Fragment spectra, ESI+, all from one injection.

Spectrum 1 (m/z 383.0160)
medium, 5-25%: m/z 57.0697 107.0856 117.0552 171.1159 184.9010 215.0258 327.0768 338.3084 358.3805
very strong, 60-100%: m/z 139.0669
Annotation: Fragments with one fitting formula: 117.0552 C5H9O3+, 107.0856 C8H11+, 57.0697 C4H9+. Ranked ion formulas (unconfirmed): C15H12O10P+ 0.43.

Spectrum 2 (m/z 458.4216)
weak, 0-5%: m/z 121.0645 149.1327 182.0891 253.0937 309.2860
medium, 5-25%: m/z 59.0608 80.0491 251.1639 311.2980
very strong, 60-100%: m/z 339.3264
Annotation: Best ion formula, uncertain: C27H56NO4+.
Possible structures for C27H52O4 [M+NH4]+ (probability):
2-pentanoyloxypropyl nonadecanoate, CCCCCCCCCCCCCCCCCCC(=O)OCC(C)OC(=O)CCCC (0.07)
9-butanoyloxytricosanoic acid, CCCCCCCCCCCCCCC(CCCCCCCC(=O)O)OC(=O)CCC (0.06)
3-hydroxy undecanoic acid-C16:0, CCCCCCCCCCCCCCCC(=O)OC(CCCCCCCC)CC(=O)O (0.05)
9-acetyloxypentacosanoic acid, CCCCCCCCCCCCCCCCC(CCCCCCCC(=O)O)OC(C)=O (0.05)
CCCCCCCCCCCCCCCC(=O)OC(CCCCCCC)CCC(=O)O (in silico) (0.03)
none of these (0.74)
Peaks:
339.3264 C22H43O2+
149.1327 C11H17+

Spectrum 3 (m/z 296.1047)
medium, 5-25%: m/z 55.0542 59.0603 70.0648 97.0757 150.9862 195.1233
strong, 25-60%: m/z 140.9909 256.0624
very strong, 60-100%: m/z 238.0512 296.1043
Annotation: Fragments with one fitting formula: 97.0757 C5H9N2+, 70.0648 C4H8N+, 59.0603 C2H7N2+, 55.0542 C4H7+.

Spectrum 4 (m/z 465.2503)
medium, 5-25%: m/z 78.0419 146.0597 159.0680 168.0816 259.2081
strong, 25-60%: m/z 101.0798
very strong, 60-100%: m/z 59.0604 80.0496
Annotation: Fragments with one fitting formula: 80.0496 C5H6N+, 59.0604 C2H7N2+.

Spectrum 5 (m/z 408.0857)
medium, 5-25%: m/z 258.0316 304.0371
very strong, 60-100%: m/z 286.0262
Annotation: [M+H]+ of C19H18ClNO7; best candidate, uncertain: CCOC(=O)c1c(COCC(=O)O)nc(C)c(C(=O)O)c1-c1ccccc1Cl.
Possible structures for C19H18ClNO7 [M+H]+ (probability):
CCOC(=O)c1c(COCC(=O)O)nc(C)c(C(=O)O)c1-c1ccccc1Cl (0.69)
CCOC(=O)c1c(C)nc(CO)c(C(=O)OCC(=O)O)c1-c1ccccc1Cl (in silico) (0.03)
none of these (0.28)
Peaks:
304.0371 C15H11ClNO4+
286.0262 C15H9ClNO3+
258.0316 C14H9ClNO2+

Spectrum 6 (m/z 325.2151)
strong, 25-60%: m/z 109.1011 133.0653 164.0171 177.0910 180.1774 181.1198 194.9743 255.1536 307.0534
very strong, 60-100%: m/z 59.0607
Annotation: Fragments with one fitting formula: 109.1011 C8H13+, 59.0607 C2H7N2+.

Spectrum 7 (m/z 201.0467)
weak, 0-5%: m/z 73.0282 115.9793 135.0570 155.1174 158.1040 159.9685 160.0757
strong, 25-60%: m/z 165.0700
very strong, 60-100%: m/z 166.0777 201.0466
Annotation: Best ion formula, uncertain: C13H10Cl+. The call may need more than this one scan.
Possible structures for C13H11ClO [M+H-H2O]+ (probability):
4-Chlorobenzhydrol, OC(c1ccccc1)c1ccc(Cl)cc1 (0.39)
none of these (0.61)
Peaks:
201.0466 C13H10Cl+ (precursor)
166.0777 C13H10+•
165.0700 C13H9+ (loss of HCl)

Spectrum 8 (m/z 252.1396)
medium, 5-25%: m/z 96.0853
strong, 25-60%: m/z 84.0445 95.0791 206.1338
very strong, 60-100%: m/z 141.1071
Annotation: Precursor loses CH2O2 to 206.1338.

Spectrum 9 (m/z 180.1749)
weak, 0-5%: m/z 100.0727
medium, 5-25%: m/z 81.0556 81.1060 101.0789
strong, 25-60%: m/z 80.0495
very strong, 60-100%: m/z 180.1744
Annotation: C12H22N+; most likely C12H21N as [M+H]+. No structure assigned.

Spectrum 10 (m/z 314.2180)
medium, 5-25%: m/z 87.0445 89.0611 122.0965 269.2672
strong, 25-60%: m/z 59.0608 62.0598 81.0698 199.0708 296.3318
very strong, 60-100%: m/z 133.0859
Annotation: Best ion formula, uncertain: C13H32NO7+. The call may need more than this one scan.
Peaks:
133.0859 C6H13O3+
87.0445 C4H7O2+
81.0698 C6H9+

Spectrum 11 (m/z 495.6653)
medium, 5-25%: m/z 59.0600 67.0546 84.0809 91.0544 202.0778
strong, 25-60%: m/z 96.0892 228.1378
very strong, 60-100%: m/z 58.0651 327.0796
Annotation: Fragments with one fitting formula: 91.0544 C7H7+, 84.0809 C5H10N+, 67.0546 C5H7+, 59.0600 C2H7N2+, 58.0651 C3H8N+. Possible markers: 91.0544 (benzyl or tropylium).

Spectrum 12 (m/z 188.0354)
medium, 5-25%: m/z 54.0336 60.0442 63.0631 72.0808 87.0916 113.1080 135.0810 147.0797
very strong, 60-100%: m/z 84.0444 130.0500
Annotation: [M+Na]+ of C5H11NO3S; best candidate, uncertain: Methionine sulfoxide, C[S+]([O-])CCC(N)C(=O)O. The call may need more than this one scan.
Possible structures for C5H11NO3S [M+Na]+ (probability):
Methionine sulfoxide, C[S+]([O-])CCC(N)C(=O)O (0.53)
none of these (0.47)
Peaks:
130.0500 C5H8NO3+ (loss of H3NaS)
84.0444 C4H6NO+
72.0808 C4H10N+
60.0442 C2H6NO+
54.0336 C3H4N+

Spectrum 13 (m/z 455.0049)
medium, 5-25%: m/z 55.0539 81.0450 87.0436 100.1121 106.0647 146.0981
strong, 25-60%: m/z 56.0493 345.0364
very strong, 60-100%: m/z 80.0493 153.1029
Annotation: Fragments with one fitting formula: 153.1029 C8H13N2O+, 106.0647 C7H8N+, 100.1121 C6H14N+, 87.0436 C4H7O2+, 81.0450 C4H5N2+, 80.0493 C5H6N+, 56.0493 C3H6N+, 55.0539 C4H7+.

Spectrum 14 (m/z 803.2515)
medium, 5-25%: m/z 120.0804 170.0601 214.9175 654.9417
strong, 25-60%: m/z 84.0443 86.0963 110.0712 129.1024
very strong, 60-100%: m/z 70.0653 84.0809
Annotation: Fragments with one fitting formula: 129.1024 C6H13N2O+, 120.0804 C8H10N+, 110.0712 C5H8N3+, 86.0963 C5H12N+, 84.0809 C5H10N+, 84.0443 C4H6NO+, 70.0653 C4H8N+. Possible markers: 120.0804 (phenylalanine immonium), 110.0712 (histidine immonium), 86.0963 (leucine or isoleucine immonium).

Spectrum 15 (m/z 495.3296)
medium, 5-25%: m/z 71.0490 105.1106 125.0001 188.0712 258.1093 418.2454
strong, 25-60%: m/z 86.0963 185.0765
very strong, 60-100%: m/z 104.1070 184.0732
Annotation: Fragments with one fitting formula: 104.1070 C5H14NO+, 86.0963 C5H12N+, 71.0490 C4H7O+. Possible markers: 104.1070 (choline).

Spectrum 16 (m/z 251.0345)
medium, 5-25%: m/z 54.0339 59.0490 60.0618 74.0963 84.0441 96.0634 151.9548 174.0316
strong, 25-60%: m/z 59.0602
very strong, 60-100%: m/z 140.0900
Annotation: Fragments with one fitting formula: 84.0441 C4H6NO+, 59.0602 C2H7N2+, 59.0490 C3H7O+, 54.0339 C3H4N+.

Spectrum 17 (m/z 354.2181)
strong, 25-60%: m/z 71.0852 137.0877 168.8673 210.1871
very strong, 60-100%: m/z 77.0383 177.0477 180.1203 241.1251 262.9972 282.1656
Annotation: Fragments with one fitting formula: 77.0383 C6H5+, 71.0852 C5H11+.

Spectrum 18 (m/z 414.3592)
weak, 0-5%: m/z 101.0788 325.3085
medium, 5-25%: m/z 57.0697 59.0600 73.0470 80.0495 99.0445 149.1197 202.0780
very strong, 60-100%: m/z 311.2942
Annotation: Best ion formula, uncertain: C24H48NO4+.
Peaks:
325.3085 C21H41O2+ (loss of C3H7NO2)
311.2942 C20H39O2+
99.0445 C5H7O2+
80.0495 C5H6N+
57.0697 C4H9+

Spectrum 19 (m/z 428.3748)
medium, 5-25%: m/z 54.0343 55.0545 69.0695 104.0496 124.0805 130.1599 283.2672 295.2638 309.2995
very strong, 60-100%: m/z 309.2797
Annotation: Best ion formula, uncertain: C25H50NO4+.
Possible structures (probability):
CCCCCCCCC=CCCCCCCCC(=O)OCC[N+](C)(CCO)CCO as [M]+ (0.16)
CCCCCCCCCCCCCC(CC=CCCC(=O)NC(CO)COC)OC as [M+H]+ (0.10)
CCCCCCCCC=CCCCCCCCC(=O)OCC[N+](C)(C)CC(O)CO as [M]+ (0.09)
none of these (0.65)
Peaks:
309.2797 C20H37O2+
295.2638 C19H35O2+
69.0695 C5H9+
55.0545 C4H7+

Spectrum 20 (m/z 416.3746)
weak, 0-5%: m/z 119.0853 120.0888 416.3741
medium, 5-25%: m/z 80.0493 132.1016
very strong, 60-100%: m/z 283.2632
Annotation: Best ion formula, uncertain: C24H50NO4+.
Peaks:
416.3741 C24H50NO4+ (precursor)
283.2632 C18H35O2+
132.1016 C6H14NO2+
80.0493 C5H6N+

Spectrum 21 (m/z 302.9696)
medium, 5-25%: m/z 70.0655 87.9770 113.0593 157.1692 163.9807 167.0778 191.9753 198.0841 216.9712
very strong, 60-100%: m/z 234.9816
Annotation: Fragments with one fitting formula: 70.0655 C4H8N+.

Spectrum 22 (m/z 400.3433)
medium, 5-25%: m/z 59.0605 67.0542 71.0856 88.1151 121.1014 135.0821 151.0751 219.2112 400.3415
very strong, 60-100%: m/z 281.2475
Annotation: Best ion formula, uncertain: C23H46NO4+.
Peaks:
400.3415 C23H46NO4+ (precursor)
281.2475 C18H33O2+
219.2112 C16H27+
151.0751 C9H11O2+
121.1014 C9H13+
71.0856 C5H11+
67.0542 C5H7+

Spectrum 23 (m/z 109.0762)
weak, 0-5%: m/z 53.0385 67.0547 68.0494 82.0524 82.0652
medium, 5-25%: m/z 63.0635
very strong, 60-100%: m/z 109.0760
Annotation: C6H9N2+; most likely C6H8N2 as [M+H]+. No structure assigned.

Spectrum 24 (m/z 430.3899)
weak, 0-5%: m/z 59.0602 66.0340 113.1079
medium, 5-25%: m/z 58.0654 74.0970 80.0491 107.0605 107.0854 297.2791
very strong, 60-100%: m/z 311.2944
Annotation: Best ion formula, uncertain: C25H52NO4+.
Peaks:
311.2944 C20H39O2+
297.2791 C19H37O2+
107.0854 C8H11+
80.0491 C5H6N+
74.0970 C4H12N+
66.0340 C4H4N+
58.0654 C3H8N+

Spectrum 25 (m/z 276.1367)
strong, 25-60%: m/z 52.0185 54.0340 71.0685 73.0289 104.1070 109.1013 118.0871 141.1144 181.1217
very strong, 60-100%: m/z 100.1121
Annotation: Fragments with one fitting formula: 109.1013 C8H13+, 104.1070 C5H14NO+, 100.1121 C6H14N+, 73.0289 C3H5O2+, 54.0340 C3H4N+, 52.0185 C3H2N+. Possible markers: 104.1070 (choline). Ranked ion formulas (unconfirmed): C12H23NO4P+ 0.13.

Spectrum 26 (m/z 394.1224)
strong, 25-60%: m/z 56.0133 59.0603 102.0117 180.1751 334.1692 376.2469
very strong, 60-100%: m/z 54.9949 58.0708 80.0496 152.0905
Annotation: Fragments with one fitting formula: 80.0496 C5H6N+, 59.0603 C2H7N2+, 56.0133 C2H2NO+.

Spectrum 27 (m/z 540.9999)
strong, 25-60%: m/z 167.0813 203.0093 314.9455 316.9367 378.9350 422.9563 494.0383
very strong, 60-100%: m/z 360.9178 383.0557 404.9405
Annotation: Likely inorganic or metal-containing ion.

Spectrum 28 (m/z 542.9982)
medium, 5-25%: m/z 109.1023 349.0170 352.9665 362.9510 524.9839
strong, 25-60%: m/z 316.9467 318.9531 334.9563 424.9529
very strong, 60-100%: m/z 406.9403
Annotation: Likely inorganic or metal-containing ion.

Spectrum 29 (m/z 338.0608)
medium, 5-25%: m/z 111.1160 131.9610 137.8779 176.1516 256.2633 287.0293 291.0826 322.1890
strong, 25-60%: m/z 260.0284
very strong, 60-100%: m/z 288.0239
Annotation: Ranked ion formulas (unconfirmed): C16H17ClNO3S+ 0.16.

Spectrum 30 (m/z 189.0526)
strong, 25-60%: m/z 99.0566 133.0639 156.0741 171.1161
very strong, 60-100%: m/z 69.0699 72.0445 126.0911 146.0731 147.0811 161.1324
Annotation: Fragments with one fitting formula: 72.0445 C3H6NO+, 69.0699 C5H9+.

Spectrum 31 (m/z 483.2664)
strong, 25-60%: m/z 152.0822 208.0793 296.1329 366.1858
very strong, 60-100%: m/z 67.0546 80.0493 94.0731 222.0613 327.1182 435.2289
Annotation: Fragments with one fitting formula: 80.0493 C5H6N+, 67.0546 C5H7+.

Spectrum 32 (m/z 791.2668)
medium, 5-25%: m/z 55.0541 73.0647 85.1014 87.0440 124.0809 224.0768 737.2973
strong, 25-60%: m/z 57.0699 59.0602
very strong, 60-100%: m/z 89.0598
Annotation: Fragments with one fitting formula: 89.0598 C4H9O2+, 87.0440 C4H7O2+, 85.1014 C6H13+, 73.0647 C4H9O+, 59.0602 C2H7N2+, 57.0699 C4H9+, 55.0541 C4H7+. Possible markers: 89.0598 (polyethylene glycol unit).

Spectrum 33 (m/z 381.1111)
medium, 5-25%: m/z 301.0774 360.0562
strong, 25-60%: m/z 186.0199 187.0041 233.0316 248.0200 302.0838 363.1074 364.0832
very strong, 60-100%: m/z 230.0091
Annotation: Precursor loses NH3 to 364.0832.

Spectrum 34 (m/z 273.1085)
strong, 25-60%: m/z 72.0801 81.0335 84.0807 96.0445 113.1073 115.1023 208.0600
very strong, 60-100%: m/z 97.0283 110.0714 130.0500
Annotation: Fragments with one fitting formula: 130.0500 C5H8NO3+, 113.1073 C6H13N2+, 110.0714 C5H8N3+, 97.0283 C5H5O2+, 96.0445 C5H6NO+, 84.0807 C5H10N+, 81.0335 C5H5O+, 72.0801 C4H10N+. Possible markers: 110.0714 (histidine immonium), 84.0807 (lysine or pipecolate immonium).
